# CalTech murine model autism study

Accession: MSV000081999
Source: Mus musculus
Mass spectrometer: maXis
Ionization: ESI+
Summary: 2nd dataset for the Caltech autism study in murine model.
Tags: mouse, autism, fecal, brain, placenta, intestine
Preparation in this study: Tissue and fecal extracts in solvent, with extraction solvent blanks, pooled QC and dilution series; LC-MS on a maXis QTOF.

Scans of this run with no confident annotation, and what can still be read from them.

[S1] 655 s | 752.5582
top (60-100%) at m/z 184.0725 [C5H15NO4P+].
high (25-60%) at m/z 361.2758 [C26H35N+•], 752.5519 [precursor].
mid (5-25%) at m/z 146.9817, 392.2871, 569.4485 [C30H66O7P+ (loss of C13H13N)], 577.5195, 611.5416, 613.5585, 750.5400.
Interpretation: Ion formula probably C43H79NO7P+. (p = 0.55)

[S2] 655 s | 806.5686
top (60-100%) at m/z 184.0731 [C5H15NO4P+].
mid (5-25%) at m/z 146.9828 [C4H4O4P+], 207.9990 [C5H7NO6P+], 283.9966, 627.5342, 804.5521, 806.5721 [precursor].
low (0-5%) at m/z 86.0960, 185.0780, 605.5587.
Interpretation: Ion C46H81NO8P+, likely [M+H]+ of C46H80NO8P; structure open. Class: Glycerophospholipids. (p = 0.88)

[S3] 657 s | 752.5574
top (60-100%) at m/z 184.0717 [C5H15NO4P+], 752.5568 [precursor].
high (25-60%) at m/z 361.2704 [C23H37O3+], 750.5384.
mid (5-25%) at m/z 146.9805, 362.2758, 392.2930, 577.5083, 611.5370 [C41H71O3+ (loss of C2H8NO4P)], 613.5572.
Interpretation: Ion formula probably C43H79NO7P+. (p = 0.83)

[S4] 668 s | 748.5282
top (60-100%) at m/z 184.0724 [C5H15NO4P+].
high (25-60%) at m/z 746.6004.
mid (5-25%) at m/z 185.0759, 359.2563 [C23H35O3+], 361.2715 [C23H37O3+], 604.5370, 605.5493 [C39H73O4+ (loss of C4H2NO3P)], 744.5868, 745.5865, 748.5291 [precursor].
Interpretation: Ion C43H75NO7P+, likely [M+H]+ of C43H74NO7P; structure open. (p = 0.79)

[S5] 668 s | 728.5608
top (60-100%) at m/z 184.0724 [C5H15NO4P+].
high (25-60%) at m/z 339.2906 [C24H37N+•].
mid (5-25%) at m/z 337.2724 [C21H37O3+], 340.2907, 392.2915, 587.5381 [C39H71O3+ (loss of C2H8NO4P)], 666.4827 [C38H69NO6P+ (loss of C3H10O)], 725.5522, 726.5604, 728.5602 [precursor].
Interpretation: Ion formula probably C41H79NO7P+. (p = 0.61)

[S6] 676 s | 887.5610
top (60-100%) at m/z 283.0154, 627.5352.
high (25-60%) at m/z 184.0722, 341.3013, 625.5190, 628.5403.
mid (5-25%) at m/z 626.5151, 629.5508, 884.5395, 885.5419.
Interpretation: No confident match or formula.

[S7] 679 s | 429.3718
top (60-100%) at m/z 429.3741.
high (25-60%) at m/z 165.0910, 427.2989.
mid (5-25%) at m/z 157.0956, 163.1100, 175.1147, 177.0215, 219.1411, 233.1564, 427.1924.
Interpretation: Small ions: 165.0910 C10H13O2+.

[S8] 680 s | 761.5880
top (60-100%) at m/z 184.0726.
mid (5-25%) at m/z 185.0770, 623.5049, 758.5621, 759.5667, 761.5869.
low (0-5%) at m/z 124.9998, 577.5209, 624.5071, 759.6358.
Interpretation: [M+H]+ of PC 34:1, C42H82NO8P. What was isolated is the M+1 isotope of that ion. (p = 0.91)

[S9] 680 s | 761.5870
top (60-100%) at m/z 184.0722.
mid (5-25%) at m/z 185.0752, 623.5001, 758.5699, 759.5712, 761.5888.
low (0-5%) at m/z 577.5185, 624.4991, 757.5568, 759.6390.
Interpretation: [M+H]+ of PC 34:1, C42H82NO8P. What was isolated is the M+1 isotope of that ion. (p = 0.93)

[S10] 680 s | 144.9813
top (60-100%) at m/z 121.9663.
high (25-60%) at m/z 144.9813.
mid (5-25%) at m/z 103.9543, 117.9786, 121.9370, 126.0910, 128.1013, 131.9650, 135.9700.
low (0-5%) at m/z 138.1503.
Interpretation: Reads as inorganic or metal-containing ion. (p = 0.80)

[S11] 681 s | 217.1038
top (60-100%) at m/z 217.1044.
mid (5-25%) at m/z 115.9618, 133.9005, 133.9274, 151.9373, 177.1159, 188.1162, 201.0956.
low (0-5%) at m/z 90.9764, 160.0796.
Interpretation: Reads as inorganic or metal-containing ion. A better scan would help confirm this. (p = 0.69)

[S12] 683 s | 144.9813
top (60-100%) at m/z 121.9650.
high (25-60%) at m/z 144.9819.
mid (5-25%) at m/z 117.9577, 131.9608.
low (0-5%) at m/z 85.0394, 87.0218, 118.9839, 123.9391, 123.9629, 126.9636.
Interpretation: Reads as inorganic or metal-containing ion. (p = 0.80)

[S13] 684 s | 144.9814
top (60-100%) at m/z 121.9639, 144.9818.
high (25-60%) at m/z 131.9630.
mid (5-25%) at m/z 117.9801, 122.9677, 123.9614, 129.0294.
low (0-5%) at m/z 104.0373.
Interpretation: Reads as inorganic or metal-containing ion. (p = 0.80)

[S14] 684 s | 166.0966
top (60-100%) at m/z 124.0872 [C6H10N3+ (loss of C2H2O)], 166.0958 [precursor].
mid (5-25%) at m/z 123.0781 [C6H9N3+•], 125.0704 [C6H9N2O+ (loss of C2H3N)], 125.0889, 126.1136, 130.9671, 138.0691, 139.1206, 148.0873.
Interpretation: Ion C8H12N3O+, likely [M+H]+ of C8H11N3O; structure open. A better scan would help confirm this. (p = 0.87)

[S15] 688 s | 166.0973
top (60-100%) at m/z 166.0972 [precursor].
high (25-60%) at m/z 124.0858 [C6H10N3+ (loss of C2H2O)].
mid (5-25%) at m/z 83.0645, 84.0441 [C4H6NO+ (loss of C4H6N2)], 108.0669 [C6H8N2+•], 123.0157, 123.0832, 125.0907, 126.0755, 149.0712 [C8H9N2O+ (loss of NH3)].
Interpretation: Ion C8H12N3O+, likely [M+H]+ of C8H11N3O; structure open. (p = 0.88).
Possible structures for C8H11N3O [M+H]+ (probability): 0.27 1-(3-amino-5-prop-2-enyl-1H-pyrazol-4-yl)ethanone, C=CCc1[nH]nc(N)c1C(C)=O; 0.03 CC(=O)Nc1cc(C)cc(N)n1 (in silico); 0.03 CC(=O)Nc1ccc(C)c(N)n1 (in silico); 0.67 something else

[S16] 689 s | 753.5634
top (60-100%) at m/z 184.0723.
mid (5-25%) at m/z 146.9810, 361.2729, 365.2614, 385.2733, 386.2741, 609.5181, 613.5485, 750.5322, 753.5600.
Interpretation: Ion formula probably C43H79NO7P+. What was isolated is the M+1 isotope of that ion. (p = 0.50)

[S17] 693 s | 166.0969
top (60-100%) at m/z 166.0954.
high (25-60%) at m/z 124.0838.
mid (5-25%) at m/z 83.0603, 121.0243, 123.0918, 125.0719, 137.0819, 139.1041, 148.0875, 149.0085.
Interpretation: Ion formula C8H12N3O+; adduct and structure open. A better scan would help confirm this.

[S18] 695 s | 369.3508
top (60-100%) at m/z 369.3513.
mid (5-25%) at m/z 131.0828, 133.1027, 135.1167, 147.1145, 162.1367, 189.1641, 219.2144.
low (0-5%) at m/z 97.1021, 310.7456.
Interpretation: Tentatively Cholesterol, CC(C)CCCC(C)C1CCC2C3CC=C4CC(O)CCC4(C)C3CCC12C or a related isomer (C27H46O, [M+H-H2O]+).

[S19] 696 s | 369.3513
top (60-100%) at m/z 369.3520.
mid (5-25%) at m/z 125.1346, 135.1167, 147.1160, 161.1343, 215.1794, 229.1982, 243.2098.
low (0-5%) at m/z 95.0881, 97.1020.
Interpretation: Ion formula C27H45+; adduct and structure open.

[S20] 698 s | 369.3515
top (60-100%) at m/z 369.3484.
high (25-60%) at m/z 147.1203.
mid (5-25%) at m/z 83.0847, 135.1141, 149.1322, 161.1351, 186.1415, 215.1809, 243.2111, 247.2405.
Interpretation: Ion formula probably C27H45+.

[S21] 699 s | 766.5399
top (60-100%) at m/z 184.0724 [C5H15NO4P+].
high (25-60%) at m/z 623.5069, 625.5187 [C41H69O4+ (loss of C2H8NO4P)], 766.5471.
mid (5-25%) at m/z 339.2859 [C21H39O3+], 624.5080, 626.5236, 627.5389, 762.5888, 764.5328.
Interpretation: Ion formula probably C43H77NO8P+. Class: Glycerophospholipids. A better scan would help confirm this. (p = 0.86)

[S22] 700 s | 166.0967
top (60-100%) at m/z 124.0870 [C6H10N3+ (loss of C2H2O)], 166.0965 [precursor].
mid (5-25%) at m/z 80.9477, 120.0751, 123.0874, 124.0519, 125.0739, 149.0986, 150.0654 [C7H8N3O+ (loss of CH4)].
low (0-5%) at m/z 85.0759 [C4H9N2+ (loss of C4H3NO)].
Interpretation: Ion C8H12N3O+, likely [M+H]+ of C8H11N3O; structure open. A better scan would help confirm this. (p = 0.90)

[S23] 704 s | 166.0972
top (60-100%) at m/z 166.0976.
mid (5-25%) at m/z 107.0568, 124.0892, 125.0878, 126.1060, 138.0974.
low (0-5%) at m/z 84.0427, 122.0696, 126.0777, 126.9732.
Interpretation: Ion formula C8H12N3O+; adduct and structure open. A better scan would help confirm this.

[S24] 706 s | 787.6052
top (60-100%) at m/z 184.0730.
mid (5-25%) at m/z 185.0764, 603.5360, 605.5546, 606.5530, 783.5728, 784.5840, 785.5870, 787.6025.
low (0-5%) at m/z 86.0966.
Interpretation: Ion formula C44H85NO8P+; adduct and structure open. Class: Glycerophospholipids. What was isolated is the M+1 isotope of that ion. (p = 0.98)

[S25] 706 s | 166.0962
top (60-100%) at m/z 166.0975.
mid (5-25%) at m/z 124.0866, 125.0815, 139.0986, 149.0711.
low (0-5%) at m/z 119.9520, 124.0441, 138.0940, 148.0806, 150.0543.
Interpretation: Ion formula probably C8H12N3O+. A better scan would help confirm this.

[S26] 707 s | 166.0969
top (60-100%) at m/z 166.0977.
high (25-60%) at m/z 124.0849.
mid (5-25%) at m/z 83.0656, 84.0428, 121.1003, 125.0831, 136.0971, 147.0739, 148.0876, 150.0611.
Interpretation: Ion formula C8H12N3O+; adduct and structure open. A better scan would help confirm this.

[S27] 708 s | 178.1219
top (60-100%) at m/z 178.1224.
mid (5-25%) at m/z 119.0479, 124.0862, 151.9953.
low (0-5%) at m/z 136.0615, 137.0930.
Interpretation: Ion formula probably C11H16NO+.

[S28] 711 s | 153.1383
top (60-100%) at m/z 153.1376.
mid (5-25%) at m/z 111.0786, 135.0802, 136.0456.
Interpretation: Ion formula probably C9H17N2+. A better scan would help confirm this.

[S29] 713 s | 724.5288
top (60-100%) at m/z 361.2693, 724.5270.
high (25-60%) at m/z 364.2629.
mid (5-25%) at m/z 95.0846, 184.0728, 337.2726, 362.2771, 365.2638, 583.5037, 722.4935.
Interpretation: Ion formula C41H75NO7P+; adduct and structure open.

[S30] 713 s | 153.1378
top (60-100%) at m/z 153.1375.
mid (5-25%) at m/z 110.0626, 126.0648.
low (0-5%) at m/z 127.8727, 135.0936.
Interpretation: Ion formula probably C9H17N2+.
